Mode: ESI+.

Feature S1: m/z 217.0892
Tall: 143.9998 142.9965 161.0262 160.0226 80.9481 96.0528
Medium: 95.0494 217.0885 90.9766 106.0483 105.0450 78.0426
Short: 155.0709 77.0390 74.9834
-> Precursor loses C4H8 to 161.0262. Small ions: 95.0494 C6H7O+. Retention time: 1.4 min.

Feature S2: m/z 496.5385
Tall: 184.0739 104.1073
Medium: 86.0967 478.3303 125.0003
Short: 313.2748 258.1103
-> Small ions: 104.1073 C5H14NO+, 86.0967 C5H12N+. Retention time: 1.4 min.

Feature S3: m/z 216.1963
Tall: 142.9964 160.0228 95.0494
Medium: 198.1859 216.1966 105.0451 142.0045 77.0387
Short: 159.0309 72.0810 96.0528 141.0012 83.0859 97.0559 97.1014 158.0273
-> Precursor loses H2O to 198.1859. Retention time: 0.7 min.

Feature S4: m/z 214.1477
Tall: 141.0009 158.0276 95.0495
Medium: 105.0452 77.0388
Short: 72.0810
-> No confident match or formula. Retention time: 0.8 min.

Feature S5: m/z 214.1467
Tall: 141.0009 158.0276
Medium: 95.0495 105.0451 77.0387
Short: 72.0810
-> No confident match or formula. Retention time: 1.4 min.

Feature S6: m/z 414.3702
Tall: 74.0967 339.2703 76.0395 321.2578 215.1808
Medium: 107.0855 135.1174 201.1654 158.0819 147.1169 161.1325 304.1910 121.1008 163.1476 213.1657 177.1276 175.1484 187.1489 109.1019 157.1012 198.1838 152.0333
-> Small ions: 161.1325 C12H17+, 158.0819 C7H12NO3+, 157.1012 C12H13+, 147.1169 C11H15+, 135.1174 C10H15+, 109.1019 C8H13+, 107.0855 C8H11+, 76.0395 C2H6NO2+, 74.0967 C4H12N+. Retention time: 0.7 min.

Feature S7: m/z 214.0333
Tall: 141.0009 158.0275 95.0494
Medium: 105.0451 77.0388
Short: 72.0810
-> Not annotated. Retention time: 0.9 min.

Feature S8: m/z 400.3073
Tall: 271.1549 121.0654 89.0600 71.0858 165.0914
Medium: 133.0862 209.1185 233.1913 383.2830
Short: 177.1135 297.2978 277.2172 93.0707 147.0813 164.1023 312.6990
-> [M+NH4]+ of C22H38O5, probably Triton X-45(n=4), CC(C)(C)CC(C)(C)c1ccc(OCCOCCOCCOCCO)cc1. Class: Benzene and substituted derivatives. Retention time: 1.3 min.
Structure candidates for C22H38O5 [M+NH4]+, most likely first: 0.78 Triton X-45(n=4), CC(C)(C)CC(C)(C)c1ccc(OCCOCCOCCOCCO)cc1 | 0.22 other
Assigned peaks: 71.0858 C5H11+ | 121.0654 C8H9O+ | 165.0914 C10H13O2+ | 209.1185 C12H17O3+ | 271.1549 C14H23O5+

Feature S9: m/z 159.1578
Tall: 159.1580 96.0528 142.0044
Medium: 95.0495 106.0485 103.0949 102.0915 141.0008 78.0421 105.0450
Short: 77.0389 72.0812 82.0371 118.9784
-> Ion formula probably C9H20NO+. What was isolated is the M+1 isotope of that ion. Retention time: 0.7 min.

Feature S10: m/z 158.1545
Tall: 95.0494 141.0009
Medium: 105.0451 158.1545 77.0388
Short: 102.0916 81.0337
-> Ion formula probably C9H20NO+. This scan alone may not settle the call. Some main peaks are unassigned, so the spectrum may be mixed. Retention time: 0.7 min.

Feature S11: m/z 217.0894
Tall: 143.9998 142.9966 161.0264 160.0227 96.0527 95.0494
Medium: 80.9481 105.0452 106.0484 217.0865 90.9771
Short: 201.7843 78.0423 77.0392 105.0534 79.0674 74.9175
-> Precursor loses C4H8 to 161.0264. Small ions: 95.0494 C6H7O+. Retention time: 0.9 min.

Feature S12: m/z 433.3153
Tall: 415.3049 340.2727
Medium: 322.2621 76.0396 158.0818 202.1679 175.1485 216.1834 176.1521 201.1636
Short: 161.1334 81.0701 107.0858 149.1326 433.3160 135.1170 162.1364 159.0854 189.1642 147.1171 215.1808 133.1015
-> Composition C26H42NO4+; not identified further. What was isolated is the M+1 isotope of that ion. Retention time: 0.6 min.

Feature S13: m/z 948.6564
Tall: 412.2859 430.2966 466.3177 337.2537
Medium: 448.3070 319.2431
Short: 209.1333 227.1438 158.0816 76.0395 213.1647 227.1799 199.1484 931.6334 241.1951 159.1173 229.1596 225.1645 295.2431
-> [2M+NH4]+ of C26H43NO6; best candidate, uncertain: glycocholic acid, CC(CCC(=O)NCC(=O)O)C1CCC2C3C(O)CC4CC(O)CCC4(C)C3CC(O)C12C. Class: Steroids and steroid derivatives. Another ion of the same compound would help confirm this. Retention time: 0.5 min.
Assigned peaks: 76.0395 C2H6NO2+ | 158.0816 C7H12NO3+ | 209.1333 C16H17+ | 227.1438 C16H19O+ | 319.2431 C24H31+ | 337.2537 C24H33O+ | 412.2859 C26H38NO3+ | 430.2966 C26H40NO4+ | 448.3070 C26H42NO5+ | 466.3177 C26H44NO6+

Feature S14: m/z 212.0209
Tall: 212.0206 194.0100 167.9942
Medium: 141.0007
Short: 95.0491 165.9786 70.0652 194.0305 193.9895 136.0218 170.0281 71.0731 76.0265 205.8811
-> [M+H]+ of C9H9NOS2, probably 2-(1,3-benzothiazol-2-ylsulfanyl)ethanol, OCCSc1nc2ccccc2s1. Retention time: 0.6 min.
Structure candidates for C9H9NOS2 [M+H]+, most likely first: 0.78 2-(1,3-benzothiazol-2-ylsulfanyl)ethanol, OCCSc1nc2ccccc2s1 | 0.22 other
Assigned peaks: 95.0491 C6H7O+ | 165.9786 C7H4NS2+ loss of C2H6O | 167.9942 C7H6NS2+ loss of C2H4O | 194.0100 C9H8NS2+ loss of H2O | 212.0206 C9H10NOS2+ (precursor)

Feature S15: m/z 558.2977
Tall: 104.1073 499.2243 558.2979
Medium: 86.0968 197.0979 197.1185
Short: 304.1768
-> A weak lead: LPC 18:2, C26H50NO7P, [M+K]+. Retention time: 1.2 min.
Assigned peaks: 86.0968 C5H12N+ | 104.1073 C5H14NO+ | 197.1185 C11H17O3+ | 499.2243 C23H41KO7P+ loss of C3H9N | 558.2979 C26H50KNO7P+ (precursor)

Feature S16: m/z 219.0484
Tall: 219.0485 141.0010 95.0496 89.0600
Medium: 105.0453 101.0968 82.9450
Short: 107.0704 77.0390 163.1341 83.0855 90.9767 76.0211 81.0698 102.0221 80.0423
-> [M+H]+ of C12H10O2S, probably Diphenylsulfone, O=S(=O)(c1ccccc1)c1ccccc1. Class: Benzene and substituted derivatives. Retention time: 1.0 min.
Structure candidates for C12H10O2S [M+H]+, most likely first: 0.86 Diphenylsulfone, O=S(=O)(c1ccccc1)c1ccccc1 | 0.14 other
Assigned peaks: 77.0390 C6H5+ phenyl | 95.0496 C6H7O+ | 141.0010 C6H5O2S+ loss of C6H6 | 219.0485 C12H11O2S+ (precursor)

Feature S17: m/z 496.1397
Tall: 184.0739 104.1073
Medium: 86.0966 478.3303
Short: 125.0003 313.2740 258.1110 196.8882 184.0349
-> Small ions: 104.1073 C5H14NO+, 86.0966 C5H12N+. Formula candidates: C22H27NO10P+, score 0.12; C27H23NNaO7+, score 0.12. Retention time: 1.4 min.

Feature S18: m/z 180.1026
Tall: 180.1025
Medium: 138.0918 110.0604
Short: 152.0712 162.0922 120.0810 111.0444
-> [M+H]+ of C10H13NO2, probably phenacetin, CCOc1ccc(NC(C)=O)cc1. Retention time: 0.5 min.
Structure candidates for C10H13NO2 [M+H]+, most likely first: 0.74 phenacetin, CCOc1ccc(NC(C)=O)cc1 | 0.26 other
Assigned peaks: 110.0604 C6H8NO+ loss of C4H6O | 138.0918 C8H12NO+ loss of C2H2O | 152.0712 C8H10NO2+ loss of C2H4 | 162.0922 C10H12NO+ loss of H2O | 180.1025 C10H14NO2+ (precursor)

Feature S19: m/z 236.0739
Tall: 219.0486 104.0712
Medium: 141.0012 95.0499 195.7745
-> Small ions: 104.0712 C4H10NO2+, 95.0499 C6H7O+. Retention time: 0.9 min.

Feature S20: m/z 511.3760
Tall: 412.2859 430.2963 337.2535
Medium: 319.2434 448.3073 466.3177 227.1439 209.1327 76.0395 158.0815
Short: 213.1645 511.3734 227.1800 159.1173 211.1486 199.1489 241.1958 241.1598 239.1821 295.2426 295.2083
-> Ion C28H51N2O6+, likely [M+NH4]+ of C28H47NO6; structure open. Class: Steroids and steroid derivatives. Retention time: 0.5 min.
Structure candidates for C28H47NO6 [M+NH4]+, most likely first: 0.30 CCOC(=O)CNC(=O)CCC(C)C1CCC2C3C(O)CC4CC(O)CCC4(C)C3CC(O)C12C | 0.70 other
Assigned peaks: 76.0395 C2H6NO2+ | 158.0815 C7H12NO3+ | 209.1327 C16H17+ | 213.1645 C16H21+ | 227.1439 C16H19O+ | 412.2859 C26H38NO3+ loss of C2H13NO3 | 430.2963 C26H40NO4+ loss of C2H11NO2 | 448.3073 C26H42NO5+ loss of C2H9NO | 466.3177 C26H44NO6+ loss of C2H7N | 511.3734 C28H51N2O6+ (precursor)

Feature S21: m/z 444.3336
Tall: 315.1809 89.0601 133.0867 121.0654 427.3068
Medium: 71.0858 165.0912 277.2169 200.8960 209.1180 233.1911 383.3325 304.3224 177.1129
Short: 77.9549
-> [M+NH4]+ of C24H42O6, probably CC(C)(C)CC(C)(C)c1ccc(OCCOCCOCCOCCOCCO)cc1. Class: Benzene and substituted derivatives. Retention time: 1.4 min.
Structure candidates for C24H42O6 [M+NH4]+, most likely first: 0.75 CC(C)(C)CC(C)(C)c1ccc(OCCOCCOCCOCCOCCO)cc1 | 0.25 other
Assigned peaks: 71.0858 C5H11+ | 121.0654 C8H9O+ | 165.0912 C10H13O2+ | 209.1180 C12H17O3+ | 233.1911 C16H25O+ | 315.1809 C16H27O6+ | 427.3068 C24H43O6+ loss of NH3

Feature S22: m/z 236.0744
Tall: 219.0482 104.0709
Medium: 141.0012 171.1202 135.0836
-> Precursor loses NH3 to 219.0482. Formula candidates: C12H14NO2S+, score 0.67; C6H15NNaO7+, score 0.15. If C12H14NO2S+: main product ions: 219.0482 C12H11O2S+, 141.0012 C6H5O2S+, 104.0709 C4H10NO2+. Retention time: 1.3 min.

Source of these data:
Organism or sample type: Homo sapiens
MS platform: Thermo Q Exactive Plus Orbitrap
Preparation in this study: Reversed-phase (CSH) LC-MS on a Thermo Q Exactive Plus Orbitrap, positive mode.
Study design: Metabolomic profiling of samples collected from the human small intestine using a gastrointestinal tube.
Dataset: ST001794 GI tube dataset CSHpos
Keywords: small intestine
